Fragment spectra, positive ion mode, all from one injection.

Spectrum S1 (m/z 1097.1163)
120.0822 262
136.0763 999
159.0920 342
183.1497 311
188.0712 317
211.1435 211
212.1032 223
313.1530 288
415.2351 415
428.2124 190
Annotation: Low-mass fragments fit 159.0920 C10H11N2+, 136.0763 C8H10NO+. Commonly read as 159.0920 (tryptophan immonium), 136.0763 (tyrosine immonium), though other structures fit. tR 5.1 min.

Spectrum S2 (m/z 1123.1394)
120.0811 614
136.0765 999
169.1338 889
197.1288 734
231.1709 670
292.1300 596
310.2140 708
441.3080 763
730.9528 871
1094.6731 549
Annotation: Low-mass fragments fit 136.0765 C8H10NO+, 120.0811 C8H10N+. Commonly read as 136.0765 (tyrosine immonium), 120.0811 (phenylalanine immonium), though other structures fit. tR 5.2 min.

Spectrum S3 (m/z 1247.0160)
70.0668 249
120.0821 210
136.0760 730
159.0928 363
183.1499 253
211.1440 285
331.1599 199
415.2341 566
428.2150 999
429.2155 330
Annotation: Low-mass fragments fit 159.0928 C10H11N2+, 136.0760 C8H10NO+. Commonly read as 159.0928 (tryptophan immonium), 136.0760 (tyrosine immonium), though other structures fit. tR 5.2 min.

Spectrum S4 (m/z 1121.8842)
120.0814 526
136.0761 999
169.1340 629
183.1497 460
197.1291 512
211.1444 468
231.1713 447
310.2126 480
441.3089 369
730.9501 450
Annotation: Low-mass fragments fit 169.1340 C9H17N2O+, 136.0761 C8H10NO+, 120.0814 C8H10N+. Commonly read as 136.0761 (tyrosine immonium), 120.0814 (phenylalanine immonium), though other structures fit. tR 5.2 min.

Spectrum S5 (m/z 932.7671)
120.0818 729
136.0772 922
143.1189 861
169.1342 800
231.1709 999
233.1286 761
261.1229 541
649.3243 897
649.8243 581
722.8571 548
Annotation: Low-mass fragments fit 169.1342 C9H17N2O+, 143.1189 C7H15N2O+, 120.0818 C8H10N+. Commonly read as 120.0818 (phenylalanine immonium), though other structures fit. tR 5.3 min.

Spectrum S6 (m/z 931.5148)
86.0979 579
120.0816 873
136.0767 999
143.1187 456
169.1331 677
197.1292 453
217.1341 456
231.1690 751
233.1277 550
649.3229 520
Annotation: Low-mass fragments fit 143.1187 C7H15N2O+, 136.0767 C8H10NO+, 120.0816 C8H10N+. Commonly read as 136.0767 (tyrosine immonium), 120.0816 (phenylalanine immonium), though other structures fit. tR 5.3 min.

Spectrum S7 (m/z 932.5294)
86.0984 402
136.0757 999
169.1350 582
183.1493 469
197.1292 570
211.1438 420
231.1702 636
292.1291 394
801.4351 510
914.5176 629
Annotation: Unassigned. tR 5.5 min.

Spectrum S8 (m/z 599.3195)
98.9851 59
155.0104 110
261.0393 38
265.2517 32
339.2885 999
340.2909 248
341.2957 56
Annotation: Tentative composition C27H52O12P+. This ion alone may not settle the call. tR 6.9 min.

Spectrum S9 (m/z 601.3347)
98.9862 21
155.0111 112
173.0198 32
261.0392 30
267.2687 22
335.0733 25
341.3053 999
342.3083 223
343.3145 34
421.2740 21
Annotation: Likely the lipid LPI 18:0 (C27H53O12P, [M+H]+). Confidence 0.78. tR 7.3 min.
Annotated peaks: 341.3053 C21H41O3+ | 155.0111 C3H8O5P+

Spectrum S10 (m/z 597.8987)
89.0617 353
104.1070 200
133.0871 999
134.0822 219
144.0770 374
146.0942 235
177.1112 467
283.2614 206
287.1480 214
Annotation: Low-mass fragments fit 144.0770 C5H10N3O2+, 134.0822 C5H12NO3+, 104.1070 C5H14NO+. Commonly read as 104.1070 (choline), though other structures fit. tR 7.6 min.

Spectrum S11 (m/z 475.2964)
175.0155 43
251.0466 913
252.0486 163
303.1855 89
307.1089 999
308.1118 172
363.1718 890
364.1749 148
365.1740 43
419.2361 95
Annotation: Tentative composition C25H44N2NaO3S+. This ion alone may not settle the call. Confidence 0.51. tR 8.2 min.
Annotated peaks: 419.2361 C21H36N2NaO3S+ loss of C4H8 | 363.1718 C17H28N2NaO3S+ | 307.1089 C13H20N2NaO3S+

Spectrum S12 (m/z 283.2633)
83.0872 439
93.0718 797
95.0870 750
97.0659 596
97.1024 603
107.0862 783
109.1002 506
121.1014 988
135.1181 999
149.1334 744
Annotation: No confident match or formula. tR 9.0 min.

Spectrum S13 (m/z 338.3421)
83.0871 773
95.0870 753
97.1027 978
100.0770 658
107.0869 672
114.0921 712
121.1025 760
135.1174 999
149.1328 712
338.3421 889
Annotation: Likely formula C22H43NO ([M+H]+, ion C22H44NO+). Class: Fatty Acyls. Confidence 0.97. tR 9.7 min.
Annotated peaks: 338.3421 precursor | 149.1328 C11H17+ | 135.1174 C10H15+ | 121.1025 C9H13+ | 114.0921 C6H12NO+ | 107.0869 C8H11+ | 100.0770 C5H10NO+

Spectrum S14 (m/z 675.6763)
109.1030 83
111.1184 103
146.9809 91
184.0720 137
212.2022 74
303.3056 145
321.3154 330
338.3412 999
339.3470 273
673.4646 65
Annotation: Ion formula C44H87N2O2+; adduct and structure open. This ion alone may not settle the call. tR 9.7 min.

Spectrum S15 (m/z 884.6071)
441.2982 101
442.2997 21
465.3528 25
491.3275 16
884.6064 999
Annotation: Likely the lipid Hex2Cer 34:1;O2 (C46H87NO13, [M+Na]+). This scan alone may not settle the call. Confidence 0.77. tR 10.1 min.

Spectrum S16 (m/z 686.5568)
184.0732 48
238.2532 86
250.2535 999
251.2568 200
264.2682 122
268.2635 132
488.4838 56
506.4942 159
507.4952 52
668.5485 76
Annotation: A weak lead: HexCer 33:1;O2, C39H75NO8, [M+H]+. Confidence 0.56. tR 10.1 min.
Annotated peaks: 668.5485 C39H74NO7+ loss of H2O | 506.4942 C33H64NO2+ | 488.4838 C33H62NO+ | 250.2535 C17H32N+ | 238.2532 C16H32N+

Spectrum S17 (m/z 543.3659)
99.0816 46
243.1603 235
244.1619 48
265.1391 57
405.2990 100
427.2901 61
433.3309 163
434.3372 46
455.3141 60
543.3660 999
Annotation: Tentative composition C31H52NaO6+. tR 10.2 min.
Annotated peaks: 543.3660 precursor | 455.3141 C27H44NaO4+ loss of C4H8O2 | 433.3309 C25H46NaO4+ | 405.2990 C23H42NaO4+ | 243.1603 C13H23O4+ | 99.0816 C6H11O+

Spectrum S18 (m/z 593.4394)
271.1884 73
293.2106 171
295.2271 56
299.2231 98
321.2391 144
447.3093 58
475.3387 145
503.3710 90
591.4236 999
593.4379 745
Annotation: Tentative composition C33H62NaO7+. tR 10.2 min.

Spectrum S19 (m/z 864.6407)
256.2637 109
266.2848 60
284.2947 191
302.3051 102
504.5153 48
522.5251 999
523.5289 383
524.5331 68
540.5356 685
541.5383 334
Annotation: A weak lead: Hex2Cer 34:0;O2, C46H89NO13, [M+H]+. Confidence 0.63. tR 10.2 min.
Annotated peaks: 540.5356 C34H70NO3+ | 522.5251 C34H68NO2+ | 504.5153 C34H66NO+ | 266.2848 C18H36N+ | 256.2637 C16H34NO+

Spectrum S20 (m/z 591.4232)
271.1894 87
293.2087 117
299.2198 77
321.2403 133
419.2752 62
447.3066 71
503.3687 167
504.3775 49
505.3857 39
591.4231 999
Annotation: Likely formula C33H60O7 ([M+Na]+, ion C33H60NaO7+). tR 10.3 min.

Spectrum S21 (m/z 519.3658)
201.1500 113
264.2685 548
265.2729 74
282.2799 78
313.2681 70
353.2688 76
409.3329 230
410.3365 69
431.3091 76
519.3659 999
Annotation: Ion formula C29H52NaO6+; adduct and structure open. tR 10.4 min.

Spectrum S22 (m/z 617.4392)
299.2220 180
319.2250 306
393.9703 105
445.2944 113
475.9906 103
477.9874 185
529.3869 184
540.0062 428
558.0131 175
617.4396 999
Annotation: Tentative composition C35H62NaO7+. tR 10.4 min.

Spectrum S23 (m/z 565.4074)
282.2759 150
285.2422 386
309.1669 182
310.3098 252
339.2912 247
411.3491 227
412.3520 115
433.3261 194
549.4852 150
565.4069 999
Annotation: No confident match or formula. tR 10.5 min.

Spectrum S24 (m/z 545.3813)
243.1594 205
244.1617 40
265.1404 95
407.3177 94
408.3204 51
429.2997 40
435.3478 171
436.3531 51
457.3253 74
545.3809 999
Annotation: Tentative composition C31H54NaO6+. tR 10.5 min.
Annotated peaks: 545.3809 precursor | 429.2997 C25H42NaO4+ | 407.3177 C25H43O4+ | 243.1594 C13H23O4+

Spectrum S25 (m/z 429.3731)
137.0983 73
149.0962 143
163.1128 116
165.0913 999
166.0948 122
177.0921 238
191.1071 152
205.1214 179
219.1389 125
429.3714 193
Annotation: Likely formula C29H48O2 ([M+H]+, ion C29H49O2+). Class: Prenol lipids. Confidence 0.72. tR 10.5 min.
Annotated peaks: 429.3714 precursor | 219.1389 C14H19O2+ | 191.1071 C12H15O2+ | 177.0921 C11H13O2+ | 165.0913 C10H13O2+ | 163.1128 C11H15O+ | 149.0962 C10H13O+
Chance of each structure for C29H48O2 [M+H]+: C=C(C)CCCC(C)CCCC(C)CCCC1(C)CCc2c(C)c(O)c(C)c(C)c2O1 (0.30) | C=C(C)C(CCC(C)CCCC(C)C)CCC1(C)CCc2c(C)c(O)c(C)c(C)c2O1 (0.03) | none of these (0.67)

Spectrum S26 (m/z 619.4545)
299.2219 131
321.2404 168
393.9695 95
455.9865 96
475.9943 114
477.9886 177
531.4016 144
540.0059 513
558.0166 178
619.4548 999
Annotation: Tentative composition C35H64NaO7+. tR 10.7 min.

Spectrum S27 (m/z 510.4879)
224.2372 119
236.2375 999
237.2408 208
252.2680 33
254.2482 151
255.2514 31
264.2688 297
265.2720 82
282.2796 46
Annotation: Likely the lipid Cer 32:1;O2 (C32H63NO3, [M+H]+). Confidence 0.83. tR 10.7 min.
Annotated peaks: 282.2796 C18H36NO+ | 264.2688 C18H34N+ | 254.2482 C16H32NO+ | 236.2375 C16H30N+

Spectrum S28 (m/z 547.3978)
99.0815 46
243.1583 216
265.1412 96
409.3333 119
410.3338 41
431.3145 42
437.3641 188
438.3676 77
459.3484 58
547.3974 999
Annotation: Tentative composition C31H56NaO6+. tR 10.8 min.
Annotated peaks: 547.3974 precursor | 459.3484 C29H47O4+ loss of C2H9NaO2 | 437.3641 C27H49O4+ | 431.3145 C25H44NaO4+ | 409.3333 C25H45O4+ | 265.1412 C13H22NaO4+ | 243.1583 C11H24NaO4+ | 99.0815 C6H11O+

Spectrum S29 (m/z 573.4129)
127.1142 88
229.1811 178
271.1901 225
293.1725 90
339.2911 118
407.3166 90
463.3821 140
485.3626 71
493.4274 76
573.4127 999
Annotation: Tentative composition C33H58NaO6+. tR 10.9 min.
Annotated peaks: 573.4127 precursor | 493.4274 C31H57O4+ loss of C2HNaO2 | 485.3626 C29H50NaO4+ loss of C4H8O2 | 407.3166 C25H43O4+ | 339.2911 C21H39O3+ | 293.1725 C15H26NaO4+ | 271.1901 C13H28NaO4+ | 229.1811 C13H25O3+

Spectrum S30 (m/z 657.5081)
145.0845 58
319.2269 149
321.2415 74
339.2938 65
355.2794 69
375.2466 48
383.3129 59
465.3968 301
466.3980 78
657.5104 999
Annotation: Tentative composition C39H70NaO6+. tR 10.9 min.
Annotated peaks: 657.5104 precursor | 465.3968 C29H53O4+ | 321.2415 C18H34NaO3+ | 319.2269 C18H32NaO3+

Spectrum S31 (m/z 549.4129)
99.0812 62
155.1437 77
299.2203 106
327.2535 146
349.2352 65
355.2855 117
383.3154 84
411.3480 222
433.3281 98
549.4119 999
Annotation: Tentative composition C31H58NaO6+. tR 11.1 min.
Annotated peaks: 549.4119 precursor | 411.3480 C25H47O4+ | 383.3154 C21H44NaO4+ | 355.2855 C21H39O4+ | 349.2352 C19H34NaO4+ | 327.2535 C19H35O4+ | 299.2203 C15H32NaO4+ | 155.1437 C10H19O+ | 99.0812 C6H11O+

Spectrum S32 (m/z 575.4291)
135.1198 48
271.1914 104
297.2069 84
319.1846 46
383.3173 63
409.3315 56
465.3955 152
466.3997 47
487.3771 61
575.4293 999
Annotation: Likely formula C33H60O6 ([M+Na]+, ion C33H60NaO6+). This scan alone may not settle the call. Confidence 0.90. tR 11.3 min.
Annotated peaks: 575.4293 precursor | 487.3771 C29H52NaO4+ loss of C4H8O2 | 465.3955 C29H53O4+ | 383.3173 C23H43O4+ | 297.2069 C17H29O4+ | 271.1914 C15H27O4+

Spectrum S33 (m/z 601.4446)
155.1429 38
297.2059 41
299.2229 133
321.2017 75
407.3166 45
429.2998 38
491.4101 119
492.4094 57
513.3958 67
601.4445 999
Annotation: Tentative composition C35H62NaO6+. tR 11.3 min.
Annotated peaks: 601.4445 precursor | 513.3958 C33H53O4+ loss of C2H9NaO2 | 429.2998 C25H42NaO4+ | 407.3166 C25H43O4+ | 299.2229 C17H31O4+ | 297.2059 C15H30NaO4+ | 155.1429 C10H19O+

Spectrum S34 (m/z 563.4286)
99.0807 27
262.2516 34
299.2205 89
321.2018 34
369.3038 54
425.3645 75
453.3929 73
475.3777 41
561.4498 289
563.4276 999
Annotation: Low-mass fragments fit 99.0807 C6H11O+. tR 11.4 min.

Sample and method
Source given for the study: food metagenome
Acquired on: maXis
Method: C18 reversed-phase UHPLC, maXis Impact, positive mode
Extract: ethanol
Material: yogurt
Title: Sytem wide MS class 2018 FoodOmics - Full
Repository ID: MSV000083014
